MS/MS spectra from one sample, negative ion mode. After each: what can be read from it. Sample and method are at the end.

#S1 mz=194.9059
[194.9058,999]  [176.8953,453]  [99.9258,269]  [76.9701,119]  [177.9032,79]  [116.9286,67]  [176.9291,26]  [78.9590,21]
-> Reads as inorganic or metal-containing ion. RT = 10.5 min CE 77.

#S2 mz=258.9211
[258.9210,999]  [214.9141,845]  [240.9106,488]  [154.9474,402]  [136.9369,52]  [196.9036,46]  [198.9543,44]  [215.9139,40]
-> Reads as inorganic or metal-containing ion. RT = 10.5 min CE 77.

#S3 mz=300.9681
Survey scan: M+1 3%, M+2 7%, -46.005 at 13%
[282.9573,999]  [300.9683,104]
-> Reads as inorganic or metal-containing ion. RT = 10.5 min CE 77.

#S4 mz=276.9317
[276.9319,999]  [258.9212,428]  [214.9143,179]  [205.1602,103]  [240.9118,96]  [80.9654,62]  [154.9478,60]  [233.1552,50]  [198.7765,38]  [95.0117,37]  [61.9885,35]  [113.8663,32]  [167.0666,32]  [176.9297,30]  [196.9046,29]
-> Reads as inorganic or metal-containing ion. RT = 10.5 min CE 77.

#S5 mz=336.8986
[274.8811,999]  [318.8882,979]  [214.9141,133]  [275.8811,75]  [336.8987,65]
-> Reads as inorganic or metal-containing ion. RT = 10.5 min CE 77.

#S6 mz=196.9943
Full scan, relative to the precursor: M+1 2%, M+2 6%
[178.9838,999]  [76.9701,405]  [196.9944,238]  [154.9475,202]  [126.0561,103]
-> Reads as inorganic or metal-containing ion. RT = 10.5 min CE 77.

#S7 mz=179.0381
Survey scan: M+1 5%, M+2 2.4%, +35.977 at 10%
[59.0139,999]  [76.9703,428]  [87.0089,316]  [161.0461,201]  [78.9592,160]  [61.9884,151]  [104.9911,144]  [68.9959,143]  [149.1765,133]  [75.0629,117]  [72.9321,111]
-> Ion formula probably C6H11O4S-. This scan alone may not settle the call. RT = 10.5 min CE 77.
Fragment ions: m/z 87.0089 C3H3O3- loss of C3H8OS; m/z 76.9703 CHO2S-; m/z 59.0139 C2H3O2-

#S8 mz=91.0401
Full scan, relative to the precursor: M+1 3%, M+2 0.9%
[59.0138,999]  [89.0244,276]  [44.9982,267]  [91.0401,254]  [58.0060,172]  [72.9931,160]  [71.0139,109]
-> [M-H]- of C3H8O3; best candidate, uncertain: Glycerol, OCC(O)CO. RT = 10.5 min CE 77.
Chance of each structure for C3H8O3 [M-H]-: 0.67 Glycerol, OCC(O)CO; 0.33 not listed
Fragment ions: m/z 91.0401 C3H7O3- precursor; m/z 59.0138 C2H3O2- loss of CH4O; m/z 44.9982 CHO2- loss of C2H6O

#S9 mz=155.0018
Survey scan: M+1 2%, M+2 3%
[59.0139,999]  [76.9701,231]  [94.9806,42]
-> Ion formula probably C3H7O5S-. The call may need more than this one scan. RT = 10.5 min CE 77.
Chance of each structure for C3H8O5S [M-H]-: 0.45 LLQ, O=S(=O)(O)CC(O)CO; 0.03 2,2-dihydroxypropane-1-sulfonic acid, CC(O)(O)CS(=O)(=O)O; 0.52 not listed
Fragment ions: m/z 94.9806 CH3O3S- loss of C2H4O2; m/z 76.9701 CHO2S- loss of C2H6O3; m/z 59.0139 C2H3O2- loss of CH4O3S

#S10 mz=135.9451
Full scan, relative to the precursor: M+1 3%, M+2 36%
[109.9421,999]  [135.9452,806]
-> Reads as inorganic or metal-containing ion. RT = 10.5 min CE 77.

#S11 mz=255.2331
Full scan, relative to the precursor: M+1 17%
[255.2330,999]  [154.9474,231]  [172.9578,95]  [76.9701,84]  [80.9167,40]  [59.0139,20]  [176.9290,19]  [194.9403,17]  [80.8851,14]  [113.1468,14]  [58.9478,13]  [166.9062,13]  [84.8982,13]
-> Ion formula C16H31O2-; adduct and structure open. RT = 10.5 min CE 77.

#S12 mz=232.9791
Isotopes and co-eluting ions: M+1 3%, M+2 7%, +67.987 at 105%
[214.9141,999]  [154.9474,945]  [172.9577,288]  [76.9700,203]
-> Reads as inorganic or metal-containing ion. RT = 10.5 min CE 77.

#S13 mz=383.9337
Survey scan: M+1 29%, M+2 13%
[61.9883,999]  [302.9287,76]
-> Not annotated. RT = 10.5 min CE 77.

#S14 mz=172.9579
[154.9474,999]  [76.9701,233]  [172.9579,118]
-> Reads as inorganic or metal-containing ion. RT = 10.5 min CE 77.

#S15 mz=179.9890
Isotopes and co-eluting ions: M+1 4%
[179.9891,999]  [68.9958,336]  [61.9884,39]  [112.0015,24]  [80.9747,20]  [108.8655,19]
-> Ion formula probably C3F6NO-. RT = 10.5 min CE 77.
Fragment ions: m/z 179.9891 C3F6NO- precursor; m/z 68.9958 CF3-

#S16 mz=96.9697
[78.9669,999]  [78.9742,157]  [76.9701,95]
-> Reads as inorganic or metal-containing ion. The spectrum may be mixed. RT = 10.5 min CE 77.

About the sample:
Organism or sample type: Mus musculus
Acquired on: Thermo orbitrap exploris 240
Treatment: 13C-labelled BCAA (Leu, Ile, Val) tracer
Time: 6 h
Material: differentiated brown adipocytes
Genotype: control (empty vector)
Sample: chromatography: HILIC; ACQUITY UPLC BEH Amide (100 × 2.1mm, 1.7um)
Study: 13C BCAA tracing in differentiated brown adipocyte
